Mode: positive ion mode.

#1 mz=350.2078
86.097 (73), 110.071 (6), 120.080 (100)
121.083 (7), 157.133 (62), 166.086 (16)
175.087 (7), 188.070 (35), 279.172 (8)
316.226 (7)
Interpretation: Tentatively Ala-Leu-Phe, CC(C)CC(NC(=O)C(C)N)C(=O)NC(Cc1ccccc1)C(=O)O or a related isomer (C18H27N3O4, [M+H]+). tR 4.1 min.
Chance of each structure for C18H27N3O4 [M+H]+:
  Ala-Leu-Phe, CC(C)CC(NC(=O)C(C)N)C(=O)NC(Cc1ccccc1)C(=O)O (0.06)
  Ala-Ile-Phe, CCC(C)C(NC(=O)C(C)N)C(=O)NC(Cc1ccccc1)C(=O)O (0.05)
  Ala-Phe-Leu, CC(C)CC(NC(=O)C(Cc1ccccc1)NC(=O)C(C)N)C(=O)O (0.05)
  Leu-Ala-Phe, CC(C)CC(N)C(=O)NC(C)C(=O)NC(Cc1ccccc1)C(=O)O (0.04)
  not listed (0.80)
Annotated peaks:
  188.070 = C11H10NO2+ loss of C7H18N2O2
  175.087 = C10H11N2O+ loss of C8H17NO3
  166.086 = C9H12NO2+ loss of C9H16N2O2
  157.133 = C8H17N2O+ loss of C10H11NO3
  120.080 = C8H10N+
  110.071 = C5H8N3+
  86.097 = C5H12N+

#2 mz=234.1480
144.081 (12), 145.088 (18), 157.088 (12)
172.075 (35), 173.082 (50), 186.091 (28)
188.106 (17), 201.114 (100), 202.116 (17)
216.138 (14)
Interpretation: Composition C14H20NO2+; not identified further. This scan alone may not settle the call. tR 4.2 min.
Annotated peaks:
  216.138 = C14H18NO+ loss of H2O
  188.106 = C12H14NO+ loss of C2H6O
  186.091 = C12H12NO+ loss of C2H8O
  172.075 = C11H10NO+ loss of C3H10O
  144.081 = C10H10N+ loss of C4H10O2

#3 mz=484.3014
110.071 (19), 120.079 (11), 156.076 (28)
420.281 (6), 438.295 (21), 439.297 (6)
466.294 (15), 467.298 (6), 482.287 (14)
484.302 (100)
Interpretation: Neutral losses: CH2O2 to 438.295. Candidate ion formulas, none certain: C24H42N3O7+ (84% of fragment height). Top candidate: [M+H]+ of C24H41N3O7. Under C24H42N3O7+: main product ions: 466.294 C24H40N3O6+, 438.295 C23H40N3O5+, 156.076 C6H10N3O2+, 120.079 C8H10N+, 110.071 C5H8N3+. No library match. tR 4.5 min.

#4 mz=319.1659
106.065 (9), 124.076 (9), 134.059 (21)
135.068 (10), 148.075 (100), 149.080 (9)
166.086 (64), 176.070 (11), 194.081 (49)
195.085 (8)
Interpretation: Likely formula C17H22N2O4 ([M+H]+, ion C17H23N2O4+). tR 4.5 min.
Annotated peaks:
  194.081 = C10H12NO3+ loss of C7H11NO
  176.070 = C10H10NO2+ loss of C7H13NO2
  166.086 = C9H12NO2+ loss of C8H11NO2
  148.075 = C9H10NO+ loss of C8H13NO3
  134.059 = C8H8NO+ loss of C9H15NO3
  124.076 = C7H10NO+ loss of C10H13NO3
  106.065 = C7H8N+

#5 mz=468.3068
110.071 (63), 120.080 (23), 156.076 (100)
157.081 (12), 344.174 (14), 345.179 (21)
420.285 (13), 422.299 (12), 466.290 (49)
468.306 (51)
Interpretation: Tentative composition C24H42N3O6+. tR 4.6 min.
Annotated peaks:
  468.306 = C24H42N3O6+ precursor
  422.299 = C23H40N3O4+ loss of CH2O2
  420.285 = C23H38N3O4+ loss of CH4O2
  156.076 = C6H10N3O2+
  120.080 = C8H10N+
  110.071 = C5H8N3+

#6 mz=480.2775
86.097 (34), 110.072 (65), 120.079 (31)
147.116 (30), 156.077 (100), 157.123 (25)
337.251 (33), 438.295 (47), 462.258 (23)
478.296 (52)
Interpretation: Low-mass fragments fit 157.123 C9H17O2+, 86.097 C5H12N+. Possible markers: 86.097 (leucine or isoleucine immonium). No confident formula. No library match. tR 4.6 min.

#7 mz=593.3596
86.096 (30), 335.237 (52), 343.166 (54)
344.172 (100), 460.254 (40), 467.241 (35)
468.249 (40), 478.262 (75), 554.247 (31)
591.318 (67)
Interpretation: Low-mass fragments fit 86.096 C5H12N+. Possible markers: 86.096 (leucine or isoleucine immonium). No confident formula. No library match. tR 4.7 min.

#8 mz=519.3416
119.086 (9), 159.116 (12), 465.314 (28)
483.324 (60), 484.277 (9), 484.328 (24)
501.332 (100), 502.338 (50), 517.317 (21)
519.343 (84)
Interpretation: Neutral losses: H2O to 501.332. Candidate ion formulas, none certain: C29H47N2O6+ (70% of fragment height). Under C29H47N2O6+: fragment formulas: 501.332 C29H45N2O5+, 483.324 C29H43N2O4+, 465.314 C29H41N2O3+, 159.116 C12H15+, 119.086 C9H11+. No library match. tR 5.0 min.

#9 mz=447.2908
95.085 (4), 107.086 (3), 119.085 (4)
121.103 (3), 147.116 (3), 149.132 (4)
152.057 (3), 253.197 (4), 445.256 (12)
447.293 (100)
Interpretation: Low-mass fragments fit 149.132 C11H17+, 119.085 C9H11+, 107.086 C8H11+. No confident formula. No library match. tR 5.2 min.

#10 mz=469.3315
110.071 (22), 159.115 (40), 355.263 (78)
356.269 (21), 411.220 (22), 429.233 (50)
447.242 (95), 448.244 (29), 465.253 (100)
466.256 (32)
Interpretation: No confident formula. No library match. tR 5.3 min.

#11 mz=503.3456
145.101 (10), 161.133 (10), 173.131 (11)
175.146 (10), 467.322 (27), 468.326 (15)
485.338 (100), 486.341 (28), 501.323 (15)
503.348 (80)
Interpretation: Neutral losses: H2O to 485.338, 2 H2O to 467.322. Low-mass fragments fit 161.133 C12H17+, 145.101 C11H13+. No confident formula. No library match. tR 5.6 min.

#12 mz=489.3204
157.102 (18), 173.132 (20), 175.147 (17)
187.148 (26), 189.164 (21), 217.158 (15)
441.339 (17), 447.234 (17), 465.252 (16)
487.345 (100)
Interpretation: Tentative composition C29H45O6+. tR 5.6 min.
Chance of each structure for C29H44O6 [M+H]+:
  CC(=O)OC1CC(=O)OC(C)(C)C2CCC3(C)C(CCC4C(C5(C)CCC(=O)O5)CCC43C)C12C (0.23)
  not listed (0.77)
Annotated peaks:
  217.158 = C15H21O+
  189.164 = C14H21+
  187.148 = C14H19+
  175.147 = C13H19+
  173.132 = C13H17+
  157.102 = C12H13+

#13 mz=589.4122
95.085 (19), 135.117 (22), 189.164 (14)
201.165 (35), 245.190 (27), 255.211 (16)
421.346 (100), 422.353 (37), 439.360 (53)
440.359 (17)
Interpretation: Likely formula C35H56O7 ([M+H]+, ion C35H57O7+). tR 6.0 min.
Annotated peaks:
  439.360 = C30H47O2+ loss of C5H10O5
  421.346 = C30H45O+ loss of C5H12O6
  255.211 = C19H27+
  245.190 = C17H25O+
  201.165 = C15H21+
  189.164 = C14H21+
  135.117 = C10H15+
  95.085 = C7H11+

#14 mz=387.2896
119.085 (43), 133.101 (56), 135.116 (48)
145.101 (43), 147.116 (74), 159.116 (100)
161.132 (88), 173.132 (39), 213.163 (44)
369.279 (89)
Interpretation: Likely COC(=O)CCC(C)C1CCC2C3C(O)C(O)C4CC(O)CCC4(C)C3CCC12C or a close isomer (C25H42O5, [M+H-2H2O]+). Class: Steroids and steroid derivatives. tR 6.1 min.
Chance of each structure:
  COC(=O)CCC(C)C1CCC2C3C(O)C(O)C4CC(O)CCC4(C)C3CCC12C as [M+H-2H2O]+ (0.23)
  COC(=O)CCC(C)C1CCC2C3C(O)CC4(O)CC(O)CCC4(C)C3CCC12C as [M+H-2H2O]+ (0.08)
  COC(=O)CCC(C)C1CCC2C3CC(=O)C4CC(O)CCC4(C)C3CCC12C as [M+H-H2O]+ (0.04)
  not listed (0.65)
Annotated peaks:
  369.279 = C25H37O2+ loss of H2O
  213.163 = C16H21+ loss of C9H18O3
  173.132 = C13H17+
  161.132 = C12H17+
  159.116 = C12H15+
  147.116 = C11H15+
  145.101 = C11H13+
  135.116 = C10H15+
  133.101 = C10H13+
  119.085 = C9H11+

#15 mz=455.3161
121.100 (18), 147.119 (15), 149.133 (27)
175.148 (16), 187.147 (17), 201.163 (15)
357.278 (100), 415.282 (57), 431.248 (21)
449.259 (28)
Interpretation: Composition C29H43O4+; not identified further. This scan alone may not settle the call. tR 6.5 min.
Annotated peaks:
  415.282 = C26H39O4+ loss of C3H4
  357.278 = C24H37O2+ loss of C5H6O2
  201.163 = C15H21+
  187.147 = C14H19+
  175.148 = C13H19+
  149.133 = C11H17+
  121.100 = C9H13+

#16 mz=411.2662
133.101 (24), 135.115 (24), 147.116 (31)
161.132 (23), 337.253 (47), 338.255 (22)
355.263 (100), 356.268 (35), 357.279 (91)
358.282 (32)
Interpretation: Low-mass fragments fit 133.101 C10H13+. No confident formula. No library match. tR 6.5 min.

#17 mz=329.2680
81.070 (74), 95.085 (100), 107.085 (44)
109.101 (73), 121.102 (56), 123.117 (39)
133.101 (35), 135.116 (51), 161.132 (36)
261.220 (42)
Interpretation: Tentatively the lipid FA 18:1;O2 methyl ester (C19H36O4, [M+H]+). tR 6.9 min.
Annotated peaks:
  261.220 = C18H29O+ loss of CH8O3
  161.132 = C12H17+ loss of C7H20O4
  135.116 = C10H15+ loss of C9H22O4
  133.101 = C10H13+ loss of C9H24O4
  123.117 = C9H15+
  121.102 = C9H13+
  109.101 = C8H13+
  107.085 = C8H11+
  95.085 = C7H11+
  81.070 = C6H9+

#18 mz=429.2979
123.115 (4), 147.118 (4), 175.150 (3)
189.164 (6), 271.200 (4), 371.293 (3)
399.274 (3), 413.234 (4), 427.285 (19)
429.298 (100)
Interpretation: Tentative composition C27H41O4+. This scan alone may not settle the call. tR 7.4 min.

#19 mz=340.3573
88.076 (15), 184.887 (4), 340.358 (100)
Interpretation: Tentative composition C22H46NO+. tR 9.8 min.
Annotated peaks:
  340.358 = C22H46NO+ precursor
  88.076 = C4H10NO+

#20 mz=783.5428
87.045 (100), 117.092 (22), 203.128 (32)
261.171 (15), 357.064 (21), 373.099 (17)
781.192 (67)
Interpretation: Low-mass fragments fit 117.092 C6H13O2+, 87.045 C4H7O2+. No confident formula. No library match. tR 10.3 min.

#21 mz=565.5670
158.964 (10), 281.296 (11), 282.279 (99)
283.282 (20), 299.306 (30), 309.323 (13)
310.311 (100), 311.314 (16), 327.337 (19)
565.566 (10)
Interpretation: Likely N-[2-(hexadecanoylamino)ethyl]octadecanamide, CCCCCCCCCCCCCCCCCC(=O)NCCNC(=O)CCCCCCCCCCCCCCC or a close isomer (C36H72N2O2, [M+H]+). Class: Fatty Acyls. tR 10.6 min.
Chance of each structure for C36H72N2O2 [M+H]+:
  N-[2-(hexadecanoylamino)ethyl]octadecanamide, CCCCCCCCCCCCCCCCCC(=O)NCCNC(=O)CCCCCCCCCCCCCCC (0.73)
  not listed (0.27)
Annotated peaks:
  565.566 = C36H73N2O2+ precursor
  327.337 = C20H43N2O+
  310.311 = C20H40NO+
  309.323 = C20H41N2+
  299.306 = C18H39N2O+
  282.279 = C18H36NO+
  281.296 = C18H37N2+

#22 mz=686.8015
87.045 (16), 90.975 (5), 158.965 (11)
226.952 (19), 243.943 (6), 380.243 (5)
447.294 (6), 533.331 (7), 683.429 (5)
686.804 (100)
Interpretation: Likely inorganic or metal-containing ion. tR 12.0 min.

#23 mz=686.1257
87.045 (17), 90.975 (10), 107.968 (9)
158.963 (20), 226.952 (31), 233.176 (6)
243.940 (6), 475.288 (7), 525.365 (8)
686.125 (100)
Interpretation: Likely inorganic or metal-containing ion. tR 12.0 min.

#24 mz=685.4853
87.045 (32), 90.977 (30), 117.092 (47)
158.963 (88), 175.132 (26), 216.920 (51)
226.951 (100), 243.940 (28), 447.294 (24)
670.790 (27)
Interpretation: Low-mass fragments fit 117.092 C6H13O2+, 87.045 C4H7O2+. No confident formula. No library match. tR 12.1 min.

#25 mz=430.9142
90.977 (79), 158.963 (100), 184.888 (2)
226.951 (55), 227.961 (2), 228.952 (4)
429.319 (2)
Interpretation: Likely inorganic or metal-containing ion. tR 12.3 min.

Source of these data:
Organism or sample type: Mus musculus
Instrument: maXis
Study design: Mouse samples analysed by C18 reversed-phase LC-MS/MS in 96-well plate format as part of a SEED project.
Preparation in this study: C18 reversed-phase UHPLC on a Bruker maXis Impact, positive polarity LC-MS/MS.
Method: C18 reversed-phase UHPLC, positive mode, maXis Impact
Project: SEED - select analysis files
Repository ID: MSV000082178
